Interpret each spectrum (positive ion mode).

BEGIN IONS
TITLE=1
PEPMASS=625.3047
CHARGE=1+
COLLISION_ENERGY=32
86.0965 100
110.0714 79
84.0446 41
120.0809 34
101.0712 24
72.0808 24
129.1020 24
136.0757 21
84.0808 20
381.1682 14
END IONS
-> Small ions: 136.0757 C8H10NO+, 129.1020 C6H13N2O+, 120.0809 C8H10N+, 110.0714 C5H8N3+, 101.0712 C4H9N2O+, 86.0965 C5H12N+, 84.0808 C5H10N+, 84.0446 C4H6NO+, 72.0808 C4H10N+. Formula: undetermined. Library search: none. The spectrum may be mixed. RT = 8.2 min

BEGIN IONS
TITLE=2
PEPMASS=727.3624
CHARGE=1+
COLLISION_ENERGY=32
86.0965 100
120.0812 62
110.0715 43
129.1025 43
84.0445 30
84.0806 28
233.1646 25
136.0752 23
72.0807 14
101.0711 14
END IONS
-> Small ions: 129.1025 C6H13N2O+, 120.0812 C8H10N+, 110.0715 C5H8N3+, 101.0711 C4H9N2O+, 86.0965 C5H12N+, 84.0806 C5H10N+, 84.0445 C4H6NO+, 72.0807 C4H10N+. Formula: undetermined. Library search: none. RT = 8.2 min

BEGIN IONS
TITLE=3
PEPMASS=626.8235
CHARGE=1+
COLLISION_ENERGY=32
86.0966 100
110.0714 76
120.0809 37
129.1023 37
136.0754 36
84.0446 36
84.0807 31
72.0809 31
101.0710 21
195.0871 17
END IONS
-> Small ions: 136.0754 C8H10NO+, 129.1023 C6H13N2O+, 120.0809 C8H10N+, 110.0714 C5H8N3+, 101.0710 C4H9N2O+, 86.0966 C5H12N+, 84.0807 C5H10N+, 84.0446 C4H6NO+, 72.0809 C4H10N+. Formula: undetermined. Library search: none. The spectrum may be mixed. RT = 8.2 min

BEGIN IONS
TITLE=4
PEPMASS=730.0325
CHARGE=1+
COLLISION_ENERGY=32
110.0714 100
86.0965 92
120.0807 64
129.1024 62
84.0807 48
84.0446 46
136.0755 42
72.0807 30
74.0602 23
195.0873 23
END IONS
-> Small ions: 136.0755 C8H10NO+, 129.1024 C6H13N2O+, 120.0807 C8H10N+, 110.0714 C5H8N3+, 86.0965 C5H12N+, 84.0807 C5H10N+, 84.0446 C4H6NO+, 74.0602 C3H8NO+, 72.0807 C4H10N+. Formula: undetermined. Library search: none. The spectrum may be mixed. RT = 8.2 min

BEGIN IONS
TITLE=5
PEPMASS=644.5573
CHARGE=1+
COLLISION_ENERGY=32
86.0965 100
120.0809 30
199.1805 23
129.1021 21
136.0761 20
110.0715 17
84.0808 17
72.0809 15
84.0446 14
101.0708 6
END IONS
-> Small ions: 136.0761 C8H10NO+, 129.1021 C6H13N2O+, 120.0809 C8H10N+, 110.0715 C5H8N3+, 101.0708 C4H9N2O+, 86.0965 C5H12N+, 84.0808 C5H10N+, 84.0446 C4H6NO+, 72.0809 C4H10N+. Tentative formulas, best first: C36H74N3O6+, score 0.21. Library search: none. RT = 8.2 min

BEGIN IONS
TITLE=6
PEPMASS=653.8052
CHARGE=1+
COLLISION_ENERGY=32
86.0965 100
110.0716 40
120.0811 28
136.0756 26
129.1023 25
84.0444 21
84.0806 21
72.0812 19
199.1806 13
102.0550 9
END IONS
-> Small ions: 136.0756 C8H10NO+, 129.1023 C6H13N2O+, 120.0811 C8H10N+, 110.0716 C5H8N3+, 102.0550 C4H8NO2+, 86.0965 C5H12N+, 84.0806 C5H10N+, 84.0444 C4H6NO+, 72.0812 C4H10N+. Formula: undetermined. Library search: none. The spectrum may be mixed. RT = 8.2 min

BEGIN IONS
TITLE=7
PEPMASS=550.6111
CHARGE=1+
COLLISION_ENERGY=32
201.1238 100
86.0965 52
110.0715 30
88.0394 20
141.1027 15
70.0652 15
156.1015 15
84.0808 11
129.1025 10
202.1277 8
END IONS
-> Small ions: 141.1027 C7H13N2O+, 129.1025 C6H13N2O+, 110.0715 C5H8N3+, 88.0394 C3H6NO2+, 86.0965 C5H12N+, 84.0808 C5H10N+, 70.0652 C4H8N+. Formula: undetermined. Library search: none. RT = 8.2 min

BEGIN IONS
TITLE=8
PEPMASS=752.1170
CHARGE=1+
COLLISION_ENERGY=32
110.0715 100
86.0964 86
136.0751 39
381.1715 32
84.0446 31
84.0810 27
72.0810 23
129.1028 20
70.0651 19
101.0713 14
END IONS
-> Small ions: 129.1028 C6H13N2O+, 110.0715 C5H8N3+, 101.0713 C4H9N2O+, 86.0964 C5H12N+, 84.0810 C5H10N+, 84.0446 C4H6NO+, 72.0810 C4H10N+, 70.0651 C4H8N+. Formula: undetermined. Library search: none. The spectrum may be mixed. RT = 8.2 min

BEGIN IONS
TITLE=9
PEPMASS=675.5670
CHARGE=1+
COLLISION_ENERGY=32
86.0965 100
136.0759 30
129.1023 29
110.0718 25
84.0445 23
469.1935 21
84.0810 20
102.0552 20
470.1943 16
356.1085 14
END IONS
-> Small ions: 136.0759 C8H10NO+, 129.1023 C6H13N2O+, 102.0552 C4H8NO2+, 86.0965 C5H12N+, 84.0810 C5H10N+, 84.0445 C4H6NO+. Formula: undetermined. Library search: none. The spectrum may be mixed. RT = 8.2 min

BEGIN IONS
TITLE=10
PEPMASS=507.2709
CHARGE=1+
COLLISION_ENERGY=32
86.0962 100 C5H12N+
110.0708 98
84.0808 66 C5H10N+
84.0441 51 C4H6NO+
136.0751 35 C8H10NO+
129.1018 33 C6H13N2O+
81.0687 28
201.1215 27
73.0344 27
276.3292 27
END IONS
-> Tentative composition C26H39N2O8+. This ion alone may not settle the call. RT = 8.2 min

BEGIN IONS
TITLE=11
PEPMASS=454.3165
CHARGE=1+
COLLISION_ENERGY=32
454.3169 100 C25H44NO6+ (precursor)
104.1067 3 C5H14NO+
81.0700 2 C6H9+
86.0963 2 C5H12N+
190.8742 2
110.0720 2
60.0810 2 C3H10N+
208.8838 2
302.7921 2
102.0912 2 C5H12NO+
END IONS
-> Ion C25H44NO6+, likely [M]+ of C25H44NO6; structure open. A better scan would help confirm this. RT = 8.3 min

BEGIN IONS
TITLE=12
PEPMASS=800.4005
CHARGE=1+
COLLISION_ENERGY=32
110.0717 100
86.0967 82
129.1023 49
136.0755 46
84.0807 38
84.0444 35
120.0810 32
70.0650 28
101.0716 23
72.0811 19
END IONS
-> Small ions: 136.0755 C8H10NO+, 129.1023 C6H13N2O+, 120.0810 C8H10N+, 110.0717 C5H8N3+, 101.0716 C4H9N2O+, 86.0967 C5H12N+, 84.0807 C5H10N+, 84.0444 C4H6NO+, 72.0811 C4H10N+, 70.0650 C4H8N+. Formula: undetermined. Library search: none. The spectrum may be mixed. RT = 8.3 min

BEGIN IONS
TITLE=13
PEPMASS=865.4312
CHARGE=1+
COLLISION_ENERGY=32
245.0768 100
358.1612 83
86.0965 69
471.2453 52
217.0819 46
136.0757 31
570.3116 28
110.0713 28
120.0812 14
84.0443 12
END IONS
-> Small ions: 136.0757 C8H10NO+, 120.0812 C8H10N+, 110.0713 C5H8N3+, 86.0965 C5H12N+, 84.0443 C4H6NO+. Formula: undetermined. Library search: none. RT = 8.3 min

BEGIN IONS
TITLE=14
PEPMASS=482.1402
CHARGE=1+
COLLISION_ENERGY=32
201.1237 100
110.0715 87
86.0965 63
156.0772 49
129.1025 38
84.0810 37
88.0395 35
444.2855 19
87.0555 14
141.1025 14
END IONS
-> Tentative formulas, best first: C20H24N3O11+, score 0.66. Top candidate: [M+H]+ of C20H23N3O11. Under C20H24N3O11+: main product ions: 201.1237 C9H17N2O3+, 156.0772 C6H10N3O2+, 141.1025 C7H13N2O+, 129.1025 C6H13N2O+, 110.0715 C5H8N3+, 88.0395 C3H6NO2+, 87.0555 C3H7N2O+, 86.0965 C5H12N+, 84.0810 C5H10N+. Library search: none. The spectrum may be mixed. RT = 8.3 min

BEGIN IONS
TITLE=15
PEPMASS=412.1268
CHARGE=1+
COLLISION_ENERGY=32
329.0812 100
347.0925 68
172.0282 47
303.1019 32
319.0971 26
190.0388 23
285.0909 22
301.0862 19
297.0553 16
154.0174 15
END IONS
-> Tentative formulas, best first: C17H23N3O7P+, score 0.26. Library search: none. The spectrum may be mixed. RT = 8.3 min

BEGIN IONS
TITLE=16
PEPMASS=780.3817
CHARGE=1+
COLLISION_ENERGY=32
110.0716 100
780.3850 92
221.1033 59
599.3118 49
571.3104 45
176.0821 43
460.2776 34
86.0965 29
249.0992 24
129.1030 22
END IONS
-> Small ions: 129.1030 C6H13N2O+, 110.0716 C5H8N3+, 86.0965 C5H12N+. Formula: undetermined. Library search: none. RT = 8.3 min

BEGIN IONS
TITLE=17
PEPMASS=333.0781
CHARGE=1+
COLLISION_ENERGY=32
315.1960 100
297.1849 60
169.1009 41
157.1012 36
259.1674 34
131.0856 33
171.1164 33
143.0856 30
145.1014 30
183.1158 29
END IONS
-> Small ions: 171.1164 C13H15+, 169.1009 C13H13+, 157.1012 C12H13+, 145.1014 C11H13+, 143.0856 C11H11+, 131.0856 C10H11+. Formula: undetermined. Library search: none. RT = 8.4 min

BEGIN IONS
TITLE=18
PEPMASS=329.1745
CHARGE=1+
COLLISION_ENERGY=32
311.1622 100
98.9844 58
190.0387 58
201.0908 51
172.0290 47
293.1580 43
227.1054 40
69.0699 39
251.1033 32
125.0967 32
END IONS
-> Small ions: 125.0967 C8H13O+, 69.0699 C5H9+. Formula: undetermined. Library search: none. RT = 8.4 min

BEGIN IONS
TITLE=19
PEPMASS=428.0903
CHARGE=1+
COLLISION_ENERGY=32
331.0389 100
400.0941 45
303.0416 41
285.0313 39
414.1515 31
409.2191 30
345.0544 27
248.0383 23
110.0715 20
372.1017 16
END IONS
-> Small ions: 110.0715 C5H8N3+. Formula: undetermined. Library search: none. RT = 8.4 min

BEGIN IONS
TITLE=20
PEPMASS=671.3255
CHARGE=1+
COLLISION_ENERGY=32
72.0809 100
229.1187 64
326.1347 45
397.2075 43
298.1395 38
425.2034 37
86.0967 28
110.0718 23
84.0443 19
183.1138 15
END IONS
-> Small ions: 110.0718 C5H8N3+, 86.0967 C5H12N+, 84.0443 C4H6NO+, 72.0809 C4H10N+. Formula: undetermined. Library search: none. RT = 8.5 min

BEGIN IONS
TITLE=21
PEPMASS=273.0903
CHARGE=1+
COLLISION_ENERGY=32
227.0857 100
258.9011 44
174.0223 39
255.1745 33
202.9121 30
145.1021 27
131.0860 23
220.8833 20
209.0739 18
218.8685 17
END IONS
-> Precursor loses CH2O2 to 227.0857. Small ions: 131.0860 C10H11+. Formula: undetermined. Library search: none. The spectrum may be mixed. RT = 8.5 min

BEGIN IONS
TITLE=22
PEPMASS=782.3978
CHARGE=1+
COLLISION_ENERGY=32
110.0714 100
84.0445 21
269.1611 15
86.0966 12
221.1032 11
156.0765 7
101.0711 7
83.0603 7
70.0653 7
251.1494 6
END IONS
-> Small ions: 156.0765 C6H10N3O2+, 110.0714 C5H8N3+, 101.0711 C4H9N2O+, 86.0966 C5H12N+, 84.0445 C4H6NO+, 83.0603 C4H7N2+, 70.0653 C4H8N+. Formula: undetermined. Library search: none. The spectrum may be mixed. RT = 8.5 min

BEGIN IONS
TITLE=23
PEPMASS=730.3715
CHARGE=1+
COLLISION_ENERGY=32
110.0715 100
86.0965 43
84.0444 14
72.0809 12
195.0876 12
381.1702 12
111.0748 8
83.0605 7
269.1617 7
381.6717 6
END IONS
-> Small ions: 110.0715 C5H8N3+, 86.0965 C5H12N+, 84.0444 C4H6NO+, 83.0605 C4H7N2+, 72.0809 C4H10N+. Formula: undetermined. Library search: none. The spectrum may be mixed. RT = 8.5 min

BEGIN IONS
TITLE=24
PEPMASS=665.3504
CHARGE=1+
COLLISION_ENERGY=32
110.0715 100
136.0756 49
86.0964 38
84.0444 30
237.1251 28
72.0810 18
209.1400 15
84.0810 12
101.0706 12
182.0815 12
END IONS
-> Small ions: 136.0756 C8H10NO+, 110.0715 C5H8N3+, 101.0706 C4H9N2O+, 86.0964 C5H12N+, 84.0810 C5H10N+, 84.0444 C4H6NO+, 72.0810 C4H10N+. Formula: undetermined. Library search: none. RT = 8.5 min

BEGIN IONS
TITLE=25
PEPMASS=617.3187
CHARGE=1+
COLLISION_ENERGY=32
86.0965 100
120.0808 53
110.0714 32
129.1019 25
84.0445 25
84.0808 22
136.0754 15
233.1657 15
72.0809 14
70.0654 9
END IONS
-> Small ions: 136.0754 C8H10NO+, 120.0808 C8H10N+, 110.0714 C5H8N3+, 86.0965 C5H12N+, 84.0808 C5H10N+, 84.0445 C4H6NO+, 72.0809 C4H10N+, 70.0654 C4H8N+. Tentative formulas, best first: C31H45N4O9+, score 0.17. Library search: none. The spectrum may be mixed. RT = 8.5 min

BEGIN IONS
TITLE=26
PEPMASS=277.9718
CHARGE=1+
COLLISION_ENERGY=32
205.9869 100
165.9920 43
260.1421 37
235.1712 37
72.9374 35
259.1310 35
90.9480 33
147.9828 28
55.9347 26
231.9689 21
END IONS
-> Likely inorganic or metal-containing ion. RT = 8.5 min

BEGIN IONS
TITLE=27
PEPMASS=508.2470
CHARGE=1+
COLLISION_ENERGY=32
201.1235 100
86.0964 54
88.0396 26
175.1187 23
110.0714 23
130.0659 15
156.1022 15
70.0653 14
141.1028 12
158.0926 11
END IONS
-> Small ions: 158.0926 C6H12N3O2+, 156.1022 C8H14NO2+, 141.1028 C7H13N2O+, 110.0714 C5H8N3+, 88.0396 C3H6NO2+, 86.0964 C5H12N+, 70.0653 C4H8N+. Formula: undetermined. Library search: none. The spectrum may be mixed. RT = 8.5 min

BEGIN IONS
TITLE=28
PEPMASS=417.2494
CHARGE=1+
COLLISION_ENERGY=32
141.1024 100 C7H13N2O+
159.0928 80 C10H11N2+
86.0966 63 C5H12N+
272.1783 47 C18H24O2+•
300.1740 40
110.0723 26
302.8025 23
304.1674 23
132.0804 23 C9H10N+
308.3712 20
END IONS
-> Tentatively CC(C)CC(N)C(=O)NC(Cc1c[nH]c2ccccc12)C(=O)NC(C(=O)O)C(C)C or a related isomer (C22H32N4O4, [M+H]+). RT = 8.5 min.
Ranked candidates for C22H32N4O4 [M+H]+: 0.28 CC(C)CC(N)C(=O)NC(Cc1c[nH]c2ccccc12)C(=O)NC(C(=O)O)C(C)C | 0.09 CCC(C)C(N)C(=O)NC(Cc1c[nH]c2ccccc12)C(=O)NC(C(=O)O)C(C)C | 0.63 none of these

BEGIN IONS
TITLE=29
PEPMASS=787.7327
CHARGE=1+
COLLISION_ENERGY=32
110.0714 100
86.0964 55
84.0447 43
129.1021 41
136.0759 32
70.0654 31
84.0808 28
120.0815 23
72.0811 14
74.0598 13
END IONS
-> Small ions: 136.0759 C8H10NO+, 129.1021 C6H13N2O+, 110.0714 C5H8N3+, 86.0964 C5H12N+, 84.0808 C5H10N+, 84.0447 C4H6NO+, 74.0598 C3H8NO+, 72.0811 C4H10N+, 70.0654 C4H8N+. Formula: undetermined. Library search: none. The spectrum may be mixed. RT = 8.5 min

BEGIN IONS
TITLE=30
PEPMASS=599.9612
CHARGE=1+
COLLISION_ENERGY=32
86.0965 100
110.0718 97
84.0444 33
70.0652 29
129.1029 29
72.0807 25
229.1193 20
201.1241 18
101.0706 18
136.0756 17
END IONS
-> Small ions: 136.0756 C8H10NO+, 129.1029 C6H13N2O+, 110.0718 C5H8N3+, 101.0706 C4H9N2O+, 86.0965 C5H12N+, 84.0444 C4H6NO+, 72.0807 C4H10N+, 70.0652 C4H8N+. Formula: undetermined. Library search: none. The spectrum may be mixed. RT = 8.6 min

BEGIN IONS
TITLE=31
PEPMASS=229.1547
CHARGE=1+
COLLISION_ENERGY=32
116.0706 100 C5H10NO2+ (loss of C6H11NO)
86.0964 55 C5H12N+ (loss of C6H9NO3)
215.0601 12
84.9596 11
168.9231 10
186.9278 9
70.0650 9 C4H8N+ (loss of C7H13NO3)
204.9395 9
196.9204 8
218.8729 7
END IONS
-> The ion is C11H21N2O3+. Class: Carboxylic acids and derivatives. A better scan would help confirm this. The spectrum may be mixed. RT = 8.6 min.
Ranked candidates for C11H20N2O3 [M+H]+: 0.15 H-Ile-Pro-OH, CCC(C)C(N)C(=O)N1CCCC1C(=O)O | 0.08 Leucylproline, CC(C)CC(N)C(=O)N1CCCC1C(=O)O | 0.77 none of these

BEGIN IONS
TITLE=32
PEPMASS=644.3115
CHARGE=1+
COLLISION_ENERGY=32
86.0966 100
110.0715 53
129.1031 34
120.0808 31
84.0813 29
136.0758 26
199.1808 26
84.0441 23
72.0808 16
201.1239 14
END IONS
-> Small ions: 136.0758 C8H10NO+, 120.0808 C8H10N+, 110.0715 C5H8N3+, 86.0966 C5H12N+, 84.0813 C5H10N+, 84.0441 C4H6NO+, 72.0808 C4H10N+. Formula: undetermined. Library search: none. The spectrum may be mixed. RT = 8.6 min

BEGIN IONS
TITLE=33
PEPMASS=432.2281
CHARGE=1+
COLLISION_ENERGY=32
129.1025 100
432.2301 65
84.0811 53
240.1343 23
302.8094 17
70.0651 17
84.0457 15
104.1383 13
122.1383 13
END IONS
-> Tentative formulas, best first: C26H30N3O3+, score 0.72. Top candidate: [M+H]+ of C26H29N3O3. Under C26H30N3O3+: peaks explained: 240.1343 C11H18N3O3+, 129.1025 C6H13N2O+, 84.0811 C5H10N+, 70.0651 C4H8N+. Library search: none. RT = 8.6 min

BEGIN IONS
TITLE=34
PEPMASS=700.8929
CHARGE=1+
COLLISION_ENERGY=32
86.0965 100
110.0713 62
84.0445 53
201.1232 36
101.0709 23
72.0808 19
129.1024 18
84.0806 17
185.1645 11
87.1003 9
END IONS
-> Small ions: 129.1024 C6H13N2O+, 110.0713 C5H8N3+, 101.0709 C4H9N2O+, 86.0965 C5H12N+, 84.0806 C5H10N+, 84.0445 C4H6NO+, 72.0808 C4H10N+. Formula: undetermined. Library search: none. The spectrum may be mixed. RT = 8.6 min

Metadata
Sample origin: Homo sapiens
Instrument: Thermo Q Exactive HF-X Orbitrap
Sample metadata: material: seminal plasma; birth outcome: Live birth; clinical group: normal semen quality; chromatography: Reversed phase; Acquity UPLC HSS T3 C18 (100 x 2.1mm, 1.8um); seminal quality: NSQ
Title: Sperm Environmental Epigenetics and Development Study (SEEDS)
